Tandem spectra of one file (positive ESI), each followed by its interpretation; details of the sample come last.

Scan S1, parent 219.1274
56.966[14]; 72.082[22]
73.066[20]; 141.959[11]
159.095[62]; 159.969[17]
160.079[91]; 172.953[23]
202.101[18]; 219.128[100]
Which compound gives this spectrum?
Ion C8H19N4OS+, likely [M+H]+ of C8H18N4OS; structure open. Class: Carboxylic acids and derivatives. Retention time: 28 s.
Peak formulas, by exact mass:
  72.082 = C4H10N+ loss of C4H9N3OS
  73.066 = C4H9O+ loss of C4H10N4S
  159.095 = C7H15N2S+ loss of CH4N2O
  160.079 = C7H14NOS+ loss of CH5N3
  202.101 = C8H16N3OS+ loss of NH3
  219.128 = precursor

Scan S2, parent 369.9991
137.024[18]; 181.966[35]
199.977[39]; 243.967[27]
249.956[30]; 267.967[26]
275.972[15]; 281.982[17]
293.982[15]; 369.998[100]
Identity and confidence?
Reads as inorganic or metal-containing ion. Retention time: 33 s.

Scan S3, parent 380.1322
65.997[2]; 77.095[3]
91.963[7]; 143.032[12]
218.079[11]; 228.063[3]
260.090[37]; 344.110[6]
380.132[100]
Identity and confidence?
Tentative composition C16H23NNaO8+. Retention time: 36 s.
Peak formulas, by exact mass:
  65.997 = C3NO+
  143.032 = C4H8NaO4+
  218.079 = C10H13NNaO3+ loss of C6H10O5
  228.063 = C11H11NNaO3+ loss of C5H12O5
  260.090 = C12H15NNaO4+ loss of C4H8O4
  380.132 = precursor

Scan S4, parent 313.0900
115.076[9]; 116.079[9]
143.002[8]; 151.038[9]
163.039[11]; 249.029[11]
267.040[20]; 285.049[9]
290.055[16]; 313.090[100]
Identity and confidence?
Neutral losses: C6H10O5 to 151.038. Low-mass fragments fit 115.076 C6H11O2+. Retention time: 39 s.

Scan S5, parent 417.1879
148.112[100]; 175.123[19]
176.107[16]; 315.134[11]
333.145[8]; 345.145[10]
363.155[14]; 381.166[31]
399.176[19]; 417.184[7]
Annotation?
Neutral losses: 2 H2O to 381.166. Tentative formulas, best first: C18H29N2O9+, score 0.62. The first would be C18H28N2O9 as [M+H]+. Under C18H29N2O9+: fragments: 399.176 C18H27N2O8+, 381.166 C18H25N2O7+, 363.155 C18H23N2O6+, 345.145 C18H21N2O5+, 333.145 C17H21N2O5+, 315.134 C17H19N2O4+, 176.107 C11H14NO+, 175.123 C11H15N2+, 148.112 C10H14N+. Retention time: 40 s.

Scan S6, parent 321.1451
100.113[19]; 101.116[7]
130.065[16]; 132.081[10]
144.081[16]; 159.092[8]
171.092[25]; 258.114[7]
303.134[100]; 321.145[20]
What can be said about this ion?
Neutral losses: H2O to 303.134. Tentative formulas, best first: C16H21N2O5+, score 0.76. The first would be C16H20N2O5 as [M+H]+. Under C16H21N2O5+: assigned ions: 303.134 C16H19N2O4+, 258.114 C15H16NO3+, 171.092 C11H11N2+, 159.092 C10H11N2+, 144.081 C10H10N+, 132.081 C9H10N+, 130.065 C9H8N+, 100.113 C6H14N+. Retention time: 43 s.

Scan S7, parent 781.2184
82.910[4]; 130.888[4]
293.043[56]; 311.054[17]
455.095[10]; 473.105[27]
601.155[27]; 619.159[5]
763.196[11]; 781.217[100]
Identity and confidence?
Tentative composition C33H42NaO20+. Retention time: 43 s.
Peak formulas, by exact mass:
  293.043 = C15H10NaO5+
  311.054 = C15H12NaO6+
  455.095 = C21H20NaO10+
  473.105 = C21H22NaO11+
  601.155 = C27H30NaO14+ loss of C6H12O6
  781.217 = precursor

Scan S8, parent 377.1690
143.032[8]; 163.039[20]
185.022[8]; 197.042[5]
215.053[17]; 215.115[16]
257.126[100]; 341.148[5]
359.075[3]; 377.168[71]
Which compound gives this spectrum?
Ion C17H26N2NaO6+, likely [M+Na]+ of C17H26N2O6; structure open. Retention time: 44 s.
Peak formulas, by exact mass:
  143.032 = C4H8NaO4+
  163.039 = C9H7O3+
  185.022 = C9H6NaO3+ loss of C8H20N2O3
  197.042 = C7H10NaO5+ loss of C10H16N2O
  215.053 = C7H12NaO6+ loss of C10H14N2
  215.115 = C11H16N2NaO+ loss of C6H10O5
  257.126 = C13H18N2NaO2+ loss of C4H8O4
  377.168 = precursor

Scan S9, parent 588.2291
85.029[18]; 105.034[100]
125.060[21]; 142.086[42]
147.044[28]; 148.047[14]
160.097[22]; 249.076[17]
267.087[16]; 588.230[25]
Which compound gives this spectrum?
Tentative composition C26H38NO14+. Retention time: 45 s.
Peak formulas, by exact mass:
  85.029 = C4H5O2+
  105.034 = C7H5O+
  125.060 = C7H9O2+
  142.086 = C7H12NO2+
  147.044 = C9H7O2+
  160.097 = C7H14NO3+
  249.076 = C13H13O5+
  267.087 = C13H15O6+
  588.230 = precursor

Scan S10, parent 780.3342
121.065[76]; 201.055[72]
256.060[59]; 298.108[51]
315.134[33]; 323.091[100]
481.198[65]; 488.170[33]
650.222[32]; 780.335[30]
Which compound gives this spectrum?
Unassigned. Retention time: 87 s.

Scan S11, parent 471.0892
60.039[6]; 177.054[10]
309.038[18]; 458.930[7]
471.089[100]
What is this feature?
Ion C21H20NaO11+, likely [M+Na]+ of C21H20O11; structure open. Retention time: 92 s.
Candidates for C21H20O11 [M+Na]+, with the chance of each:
  Maritimetin-6-O-glucoside, O=C1C(=Cc2ccc(O)c(O)c2)Oc2c1ccc(OC1OC(CO)C(O)C(O)C1O)c2O 11%
  aureusidin 6-O-beta-glucoside, O=C1C(=Cc2ccc(O)c(O)c2)Oc2cc(OC3OC(CO)C(O)C(O)C3O)cc(O)c21 5%
  O=C1C(=Cc2ccc(O)c(O)c2)Oc2cc(O)cc(OC3OC(CO)C(O)C(O)C3O)c21 3%
  something else 81%
Peak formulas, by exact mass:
  177.054 = C10H9O3+
  309.038 = C15H10NaO6+ loss of C6H10O5
  471.089 = precursor

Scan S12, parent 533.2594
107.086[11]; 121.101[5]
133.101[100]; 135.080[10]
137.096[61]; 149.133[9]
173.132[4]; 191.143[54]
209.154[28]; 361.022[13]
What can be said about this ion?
[M+H]+ of C25H40O12; a weak lead is CC1=CC(=O)CC(C)(C)C1C=CC(C)OC1OC(CO)C(O)C(O)C1OC1OC(CO)C(O)C(O)C1O or something close to it. Class: Fatty Acyls. Retention time: 92 s.
Candidates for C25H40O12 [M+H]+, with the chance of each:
  CC1=CC(=O)CC(C)(C)C1C=CC(C)OC1OC(CO)C(O)C(O)C1OC1OC(CO)C(O)C(O)C1O 12%
  CC1=CC(=O)CC(C)(C)C1C=CC(C)OC1OC(COC2OC(CO)C(O)C(O)C2O)C(O)C(O)C1O 11%
  something else 77%
Peak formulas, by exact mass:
  107.086 = C8H11+
  121.101 = C9H13+
  133.101 = C10H13+
  135.080 = C9H11O+
  137.096 = C9H13O+
  149.133 = C11H17+
  191.143 = C13H19O+
  209.154 = C13H21O2+

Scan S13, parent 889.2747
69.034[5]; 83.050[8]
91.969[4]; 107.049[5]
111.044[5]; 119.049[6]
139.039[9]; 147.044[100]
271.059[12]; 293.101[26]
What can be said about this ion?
Low-mass fragments fit 83.050 C5H7O+, 69.034 C4H5O+. Retention time: 98 s.

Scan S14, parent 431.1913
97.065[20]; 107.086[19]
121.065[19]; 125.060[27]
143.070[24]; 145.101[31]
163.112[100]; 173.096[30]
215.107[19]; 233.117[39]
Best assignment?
Ion C20H31O10+, likely [M+H]+ of C20H30O10; structure open. Retention time: 107 s.
Candidates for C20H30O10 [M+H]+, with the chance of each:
  CC(C=CC(=O)O)=CC=CCC(OC1OC(CO)C(O)C(O)C1O)C(C)CC(=O)O 44%
  something else 56%
Peak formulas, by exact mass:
  97.065 = C6H9O+
  107.086 = C8H11+
  121.065 = C8H9O+
  125.060 = C7H9O2+
  143.070 = C7H11O3+
  145.101 = C11H13+
  163.112 = C11H15O+
  173.096 = C12H13O+
  215.107 = C14H15O2+
  233.117 = C14H17O3+ loss of C6H14O7

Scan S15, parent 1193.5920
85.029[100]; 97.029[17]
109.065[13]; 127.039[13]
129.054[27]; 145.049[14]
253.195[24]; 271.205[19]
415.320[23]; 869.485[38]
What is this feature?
[M+H-H2O]+ of C57H94O27; a weak lead is CC(CCC1(O)OC2CC3C4CC=C5CC(OC6OC(CO)C(OC7OC(C)C(O)C(O)C7OC7OC(CO)C(O)C(O)C7O)C(OC7OC(C)C(O)C(O)C7O)C6O)CCC5(C)C4CCC3(C)C2C1C)COC1OC(CO)C(O)C(O)C1O or something close to it. Class: Steroids and steroid derivatives. Retention time: 120 s.
Candidates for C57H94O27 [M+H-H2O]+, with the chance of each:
  CC(CCC1(O)OC2CC3C4CC=C5CC(OC6OC(CO)C(OC7OC(CO)C(O)C(OC8OC(C)C(O)C(O)C8O)C7O)C(O)C6OC6OC(C)C(O)C(O)C6O)CCC5(C)C4CCC3(C)C2C1C)COC1OC(CO)C(O)C(O)C1O 6%
  CC(CCC1(O)OC2CC3C4CC=C5CC(OC6OC(CO)C(OC7OC(C)C(O)C(O)C7OC7OC(CO)C(O)C(O)C7O)C(OC7OC(C)C(O)C(O)C7O)C6O)CCC5(C)C4CCC3(C)C2C1C)COC1OC(CO)C(O)C(O)C1O 4%
  something else 90%
Peak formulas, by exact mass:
  85.029 = C4H5O2+
  97.029 = C5H5O2+
  109.065 = C7H9O+
  127.039 = C6H7O3+
  129.054 = C6H9O3+
  145.049 = C6H9O4+
  253.195 = C19H25+
  271.205 = C19H27O+
  415.320 = C27H43O3+

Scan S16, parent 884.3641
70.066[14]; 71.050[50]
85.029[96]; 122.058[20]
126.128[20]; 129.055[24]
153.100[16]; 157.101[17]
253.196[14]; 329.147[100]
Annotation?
Low-mass fragments fit 157.101 C12H13+, 129.055 C6H9O3+, 126.128 C8H16N+, 85.029 C4H5O2+, 71.050 C4H7O+, 70.066 C4H8N+. Retention time: 124 s.

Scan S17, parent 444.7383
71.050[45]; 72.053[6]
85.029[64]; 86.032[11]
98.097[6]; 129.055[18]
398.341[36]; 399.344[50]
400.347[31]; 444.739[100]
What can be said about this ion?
Low-mass fragments fit 98.097 C6H12N+, 85.029 C4H5O2+, 71.050 C4H7O+. Retention time: 128 s.

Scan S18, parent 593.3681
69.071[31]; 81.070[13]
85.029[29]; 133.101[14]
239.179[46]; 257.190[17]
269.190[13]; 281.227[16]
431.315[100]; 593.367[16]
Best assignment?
Ion C33H53O9+, likely [M+H]+ of C33H52O9; structure open. Retention time: 135 s.
Peak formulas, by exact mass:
  69.071 = C5H9+
  81.070 = C6H9+
  85.029 = C4H5O2+
  133.101 = C10H13+
  239.179 = C18H23+
  257.190 = C18H25O+
  269.190 = C19H25O+
  281.227 = C21H29+
  431.315 = C27H43O4+ loss of C6H10O5
  593.367 = precursor

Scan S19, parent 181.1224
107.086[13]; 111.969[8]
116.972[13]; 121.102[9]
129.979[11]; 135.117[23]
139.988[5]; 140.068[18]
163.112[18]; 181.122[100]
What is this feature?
[M+H]+ of C11H16O2, probably Dihydroactinidiolide, CC1(C)CCCC2(C)OC(=O)C=C12. Retention time: 164 s.
Candidates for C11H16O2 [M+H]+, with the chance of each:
  Dihydroactinidiolide, CC1(C)CCCC2(C)OC(=O)C=C12 85%
  something else 15%
Peak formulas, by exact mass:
  107.086 = C8H11+ loss of C3H6O2
  121.102 = C9H13+ loss of C2H4O2
  135.117 = C10H15+ loss of CH2O2
  163.112 = C11H15O+ loss of H2O
  181.122 = precursor

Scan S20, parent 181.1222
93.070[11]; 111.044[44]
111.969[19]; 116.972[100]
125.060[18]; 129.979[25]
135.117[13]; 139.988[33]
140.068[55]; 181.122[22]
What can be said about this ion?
Ion formula C11H17O2+; adduct and structure open. May be an in-source fragment. Much of the strong signal is not assigned to this ion. Retention time: 229 s.

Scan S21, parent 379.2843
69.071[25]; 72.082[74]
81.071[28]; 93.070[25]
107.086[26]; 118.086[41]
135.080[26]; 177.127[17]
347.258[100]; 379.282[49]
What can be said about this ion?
Tentative composition C23H39O4+. Retention time: 323 s.
Peak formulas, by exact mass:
  69.071 = C5H9+
  81.071 = C6H9+
  93.070 = C7H9+
  107.086 = C8H11+
  135.080 = C9H11O+
  177.127 = C12H17O+
  347.258 = C22H35O3+ loss of CH4O
  379.282 = precursor

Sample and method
Sample origin: Solanum tuberosum
MS platform: Orbitrap
Material: tuber skin (periderm)
Extract: methanol with 1% acetic acid
